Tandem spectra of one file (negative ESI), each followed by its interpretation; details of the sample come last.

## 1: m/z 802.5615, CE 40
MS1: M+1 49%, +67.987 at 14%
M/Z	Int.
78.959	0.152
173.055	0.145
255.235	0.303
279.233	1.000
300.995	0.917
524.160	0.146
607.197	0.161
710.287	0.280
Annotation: The ion is C43H81NO10P-. This scan alone may not settle the call. tR 7.4 min.

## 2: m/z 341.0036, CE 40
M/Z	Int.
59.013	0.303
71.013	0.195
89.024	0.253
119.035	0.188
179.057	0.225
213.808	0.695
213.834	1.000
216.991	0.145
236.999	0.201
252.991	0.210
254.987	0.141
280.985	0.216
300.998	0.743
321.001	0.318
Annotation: No annotation. The spectrum may be mixed. tR 7.3 min.

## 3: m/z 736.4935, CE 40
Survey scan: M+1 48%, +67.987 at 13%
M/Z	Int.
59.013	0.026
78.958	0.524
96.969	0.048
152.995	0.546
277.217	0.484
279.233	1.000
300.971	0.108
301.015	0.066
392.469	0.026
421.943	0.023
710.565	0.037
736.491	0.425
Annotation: The ion is C41H71NO8P-. tR 7.4 min.

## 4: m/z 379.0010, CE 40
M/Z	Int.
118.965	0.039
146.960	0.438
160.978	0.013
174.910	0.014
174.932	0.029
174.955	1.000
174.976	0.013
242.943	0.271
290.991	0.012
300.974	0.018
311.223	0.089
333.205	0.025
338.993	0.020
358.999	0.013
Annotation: Reads as inorganic or metal-containing ion. The spectrum may be mixed. tR 7.3 min.

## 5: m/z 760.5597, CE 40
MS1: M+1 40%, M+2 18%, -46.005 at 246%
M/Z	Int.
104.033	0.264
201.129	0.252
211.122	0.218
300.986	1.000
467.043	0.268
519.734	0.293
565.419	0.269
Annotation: Tentative composition C41H78NO11-. This ion alone may not settle the call. tR 7.4 min.

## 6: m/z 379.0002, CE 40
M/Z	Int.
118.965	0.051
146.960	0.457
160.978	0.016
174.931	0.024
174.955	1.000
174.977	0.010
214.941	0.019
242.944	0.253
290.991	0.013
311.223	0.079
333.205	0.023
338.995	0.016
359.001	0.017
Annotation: Reads as inorganic or metal-containing ion. The spectrum may be mixed. tR 7.4 min.

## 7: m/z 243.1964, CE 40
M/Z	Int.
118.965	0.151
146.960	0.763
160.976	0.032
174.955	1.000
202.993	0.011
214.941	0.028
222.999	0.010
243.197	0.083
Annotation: Reads as inorganic or metal-containing ion. The spectrum may be mixed. tR 7.3 min.

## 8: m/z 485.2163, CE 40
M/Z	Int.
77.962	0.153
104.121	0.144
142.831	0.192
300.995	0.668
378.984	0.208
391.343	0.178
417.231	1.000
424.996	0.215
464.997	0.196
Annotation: The ion is C25H34NaO8-. This ion alone may not settle the call. The spectrum may be mixed. tR 7.4 min.

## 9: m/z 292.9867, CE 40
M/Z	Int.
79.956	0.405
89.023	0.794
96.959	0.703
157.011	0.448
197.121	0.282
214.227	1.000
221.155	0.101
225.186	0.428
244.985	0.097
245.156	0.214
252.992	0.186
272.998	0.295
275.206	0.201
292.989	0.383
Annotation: No annotation. The spectrum may be mixed. tR 7.3 min.

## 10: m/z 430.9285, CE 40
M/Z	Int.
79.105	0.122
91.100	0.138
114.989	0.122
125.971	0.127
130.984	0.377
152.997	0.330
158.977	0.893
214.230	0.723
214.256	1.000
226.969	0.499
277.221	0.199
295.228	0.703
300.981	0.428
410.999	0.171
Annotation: Reads as inorganic or metal-containing ion. This scan alone may not settle the call. The spectrum may be mixed. tR 7.4 min.

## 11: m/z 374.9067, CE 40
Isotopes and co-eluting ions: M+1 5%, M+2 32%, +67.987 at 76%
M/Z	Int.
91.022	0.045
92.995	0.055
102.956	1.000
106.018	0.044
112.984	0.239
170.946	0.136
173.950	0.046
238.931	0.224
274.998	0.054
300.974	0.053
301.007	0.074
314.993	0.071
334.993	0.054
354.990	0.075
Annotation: Likely salt cluster ion: C5H5O10ClNa5-. This scan alone may not settle the call. tR 7.4 min.

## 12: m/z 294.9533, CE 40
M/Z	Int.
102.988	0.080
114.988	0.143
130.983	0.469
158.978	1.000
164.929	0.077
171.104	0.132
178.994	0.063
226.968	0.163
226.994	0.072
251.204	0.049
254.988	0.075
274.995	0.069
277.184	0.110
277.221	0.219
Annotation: Reads as inorganic or metal-containing ion. This scan alone may not settle the call. The spectrum may be mixed. tR 7.3 min.

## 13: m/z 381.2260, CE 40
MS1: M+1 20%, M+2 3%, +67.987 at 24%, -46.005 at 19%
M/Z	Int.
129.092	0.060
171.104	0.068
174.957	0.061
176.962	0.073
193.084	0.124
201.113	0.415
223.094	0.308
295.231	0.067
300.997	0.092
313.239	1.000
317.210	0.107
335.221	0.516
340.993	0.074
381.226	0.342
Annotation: The ion is C19H34NaO6-. This ion alone may not settle the call. tR 7.4 min.

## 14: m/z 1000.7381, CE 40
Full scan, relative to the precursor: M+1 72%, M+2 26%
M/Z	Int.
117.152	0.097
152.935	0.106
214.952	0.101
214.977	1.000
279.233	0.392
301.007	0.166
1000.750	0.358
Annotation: Tentative composition C59H103NO9P-. tR 7.4 min.
Possible structures for C59H104NO9P [M-H]- (probability): CCCCCC=CCC=CCC=CCC=CCCCC(=O)NCCOP(=O)(O)OCC(COC(=O)CCCCCCCCCCCCCCC)OC(=O)CCCCCCCC=CCC=CCCCCC: 0.16; CCCCCC=CCC=CCC=CCC=CCCCC(=O)NCCOP(=O)(O)OCC(COC(=O)CCCCCCCC=CC=CCCCCCC)OC(=O)CCCCCCCCCCCCCCC: 0.07; CCCCCC=CCC=CCC=CCC=CCCCC(=O)NCCOP(=O)(O)OCC(COC(=O)CCCCCCCC=CCC=CCCCCC)OC(=O)CCCCCCCCCCCCCCC: 0.06; CCC=CCC=CCC=CCCCCCCCC(=O)NCCOP(=O)(O)OCC(COC(=O)CCCCCCCC=CCC=CCCCCC)OC(=O)CCCCC=CCCCCCCCCCCC: 0.05; CCC=CCC=CCC=CCCCCCCCC(=O)NCCOP(=O)(O)OCC(COC(=O)CCCCCCCC=CCC=CCCCCC)OC(=O)CCCCCCCCCC=CCCCCCC: 0.05; none of these: 0.61

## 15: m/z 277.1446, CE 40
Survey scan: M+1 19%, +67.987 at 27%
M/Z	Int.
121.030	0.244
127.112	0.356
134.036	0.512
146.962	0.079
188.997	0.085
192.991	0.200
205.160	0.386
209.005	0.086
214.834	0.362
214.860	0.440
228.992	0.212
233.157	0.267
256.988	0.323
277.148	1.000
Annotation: No annotation. tR 7.4 min.

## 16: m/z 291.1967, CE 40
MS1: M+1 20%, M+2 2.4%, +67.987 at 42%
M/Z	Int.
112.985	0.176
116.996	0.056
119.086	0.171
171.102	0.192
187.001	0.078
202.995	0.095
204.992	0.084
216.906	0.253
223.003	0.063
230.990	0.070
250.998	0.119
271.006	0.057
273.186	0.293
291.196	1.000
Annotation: Ion C18H27O3-, likely [M-H]- of C18H28O3; structure open. tR 7.3 min.

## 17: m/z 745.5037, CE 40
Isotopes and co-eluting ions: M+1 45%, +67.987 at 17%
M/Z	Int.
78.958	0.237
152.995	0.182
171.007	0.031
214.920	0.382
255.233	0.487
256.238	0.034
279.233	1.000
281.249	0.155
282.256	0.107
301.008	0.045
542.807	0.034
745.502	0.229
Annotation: The ion is C40H74O10P-. This scan alone may not settle the call. tR 7.4 min.

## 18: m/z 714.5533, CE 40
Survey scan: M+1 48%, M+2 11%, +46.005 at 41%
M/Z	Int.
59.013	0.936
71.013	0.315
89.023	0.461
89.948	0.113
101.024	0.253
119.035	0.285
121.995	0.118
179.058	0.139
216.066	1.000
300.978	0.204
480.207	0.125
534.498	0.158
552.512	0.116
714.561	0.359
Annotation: Tentative composition C40H76NO9-. This scan alone may not settle the call. tR 7.4 min.
Peak formulas, by exact mass: 552.512 C38H66NO-; 179.058 C9H9NO3-•; 101.024 C4H5O3-; 89.023 C3H5O3-; 71.013 C3H3O2-; 59.013 C2H3O2-

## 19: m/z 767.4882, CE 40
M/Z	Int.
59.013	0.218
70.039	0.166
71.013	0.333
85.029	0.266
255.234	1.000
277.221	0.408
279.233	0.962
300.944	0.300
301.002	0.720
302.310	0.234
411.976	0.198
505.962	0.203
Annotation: Tentative composition C42H72O10P-. The spectrum may be mixed. tR 7.3 min.

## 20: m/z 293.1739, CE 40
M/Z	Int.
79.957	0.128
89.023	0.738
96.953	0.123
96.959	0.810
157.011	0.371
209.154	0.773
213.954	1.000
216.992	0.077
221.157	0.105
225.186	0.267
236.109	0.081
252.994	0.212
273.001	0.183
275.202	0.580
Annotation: No confident match or formula. The spectrum may be mixed. tR 7.4 min.

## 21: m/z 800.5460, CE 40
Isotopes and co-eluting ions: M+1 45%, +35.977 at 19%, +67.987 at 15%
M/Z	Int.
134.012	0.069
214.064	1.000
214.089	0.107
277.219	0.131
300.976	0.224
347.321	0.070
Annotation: Tentatively the lipid PC 34:3 (C42H78NO8P, [M+HCOO]-). tR 7.4 min.

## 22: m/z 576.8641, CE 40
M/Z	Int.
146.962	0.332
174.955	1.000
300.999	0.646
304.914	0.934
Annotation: Reads as inorganic or metal-containing ion. The spectrum may be mixed. tR 7.4 min.

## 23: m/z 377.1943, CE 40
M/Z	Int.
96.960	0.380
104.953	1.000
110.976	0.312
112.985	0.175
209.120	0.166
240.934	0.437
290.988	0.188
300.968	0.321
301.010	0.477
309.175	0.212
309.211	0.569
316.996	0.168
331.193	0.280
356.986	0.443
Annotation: Tentative composition C19H30NaO6-. This ion alone may not settle the call. Some main peaks are unassigned, so the spectrum may be mixed. The spectrum may be mixed. tR 7.4 min.

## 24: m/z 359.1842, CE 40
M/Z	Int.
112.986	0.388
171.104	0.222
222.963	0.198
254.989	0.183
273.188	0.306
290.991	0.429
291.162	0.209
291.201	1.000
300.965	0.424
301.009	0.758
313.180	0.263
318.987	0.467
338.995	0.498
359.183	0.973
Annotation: Tentative composition C19H28NaO5-. This ion alone may not settle the call. Some main peaks are unassigned, so the spectrum may be mixed. The spectrum may be mixed. tR 7.3 min.

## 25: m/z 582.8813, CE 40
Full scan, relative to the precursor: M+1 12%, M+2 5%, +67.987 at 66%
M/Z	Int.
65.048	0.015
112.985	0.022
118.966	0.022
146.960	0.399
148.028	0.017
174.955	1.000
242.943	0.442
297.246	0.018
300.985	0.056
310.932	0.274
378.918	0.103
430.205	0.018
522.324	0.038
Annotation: Reads as inorganic or metal-containing ion. tR 7.3 min.

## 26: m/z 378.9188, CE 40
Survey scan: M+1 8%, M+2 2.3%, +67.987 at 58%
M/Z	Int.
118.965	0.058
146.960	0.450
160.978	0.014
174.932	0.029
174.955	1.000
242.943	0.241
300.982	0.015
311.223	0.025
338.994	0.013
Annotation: Reads as inorganic or metal-containing ion. tR 7.4 min.

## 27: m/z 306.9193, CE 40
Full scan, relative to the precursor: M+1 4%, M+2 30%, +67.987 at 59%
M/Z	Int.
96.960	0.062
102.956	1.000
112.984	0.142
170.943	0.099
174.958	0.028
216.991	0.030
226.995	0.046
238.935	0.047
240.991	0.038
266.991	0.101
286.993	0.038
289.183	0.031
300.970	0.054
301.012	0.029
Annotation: Reads as inorganic or metal-containing ion. tR 7.4 min.

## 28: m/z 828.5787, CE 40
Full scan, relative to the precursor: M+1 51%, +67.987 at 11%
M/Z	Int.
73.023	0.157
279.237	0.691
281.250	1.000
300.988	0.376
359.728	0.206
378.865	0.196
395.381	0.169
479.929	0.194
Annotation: Tentative composition C45H83NO10P-. This scan alone may not settle the call. tR 7.4 min.

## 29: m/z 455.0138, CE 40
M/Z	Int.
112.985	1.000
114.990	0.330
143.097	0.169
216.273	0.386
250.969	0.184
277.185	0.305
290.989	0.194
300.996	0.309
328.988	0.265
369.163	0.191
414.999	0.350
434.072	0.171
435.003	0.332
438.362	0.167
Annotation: Reads as inorganic or metal-containing ion. This scan alone may not settle the call. The spectrum may be mixed. tR 7.4 min.

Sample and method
Sample origin: Triticum aestivum
MS platform: Thermo Q Exactive HF-X Orbitrap
Preparation in this study: Grains (100 mg) ground in liquid nitrogen, extracted with 80% methanol, diluted to 53% methanol. Hypersil Gold C18 column, 12-min gradient, Q Exactive HF-X, positive and negative polarity.
Strain: Zhoumai 22
Method: negative polarity, C18
Extract: 80% methanol
Material: grain
Sample metadata: sample source: wheat grains
Dataset: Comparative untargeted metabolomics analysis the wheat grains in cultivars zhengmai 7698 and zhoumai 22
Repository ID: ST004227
